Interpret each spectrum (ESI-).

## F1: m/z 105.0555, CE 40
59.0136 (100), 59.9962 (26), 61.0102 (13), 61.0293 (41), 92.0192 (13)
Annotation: [M-H]- of C4H10O3; a weak lead is Diethylene glycol, OCCOCCO or something close to it. Likely class: Organooxygen compounds. Elutes at 14.6 min.
Possible structures for C4H10O3 [M-H]- (probability): Diethylene glycol, OCCOCCO: 0.48; other: 0.52
Fragment ions: 61.0293 C2H5O2- (loss of C2H4O); 59.0136 C2H3O2- (loss of C2H6O)

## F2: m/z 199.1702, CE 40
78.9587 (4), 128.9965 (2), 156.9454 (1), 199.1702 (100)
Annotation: Composition C12H23O2-; not identified further. Elutes at 14.6 min.

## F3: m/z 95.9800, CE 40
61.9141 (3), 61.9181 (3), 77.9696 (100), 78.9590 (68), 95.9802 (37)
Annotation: Reads as inorganic or metal-containing ion. Elutes at 14.6 min.

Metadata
Mass spectrometer: Thermo Q Exactive HF-X Orbitrap
Preparation in this study: Tissue (10 mg) extracted in 80% methanol with heavy-labelled internal standards; HILIC ZIC-pHILIC pH 9; Q Exactive HF-X, positive/negative polarity switching, full MS; pooled QC injected regularly.
Study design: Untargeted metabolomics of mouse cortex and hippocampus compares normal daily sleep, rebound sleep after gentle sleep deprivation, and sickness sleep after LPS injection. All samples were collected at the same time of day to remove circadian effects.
Method: data-dependent MS/MS, negative mode
Run type: pooled QC
Run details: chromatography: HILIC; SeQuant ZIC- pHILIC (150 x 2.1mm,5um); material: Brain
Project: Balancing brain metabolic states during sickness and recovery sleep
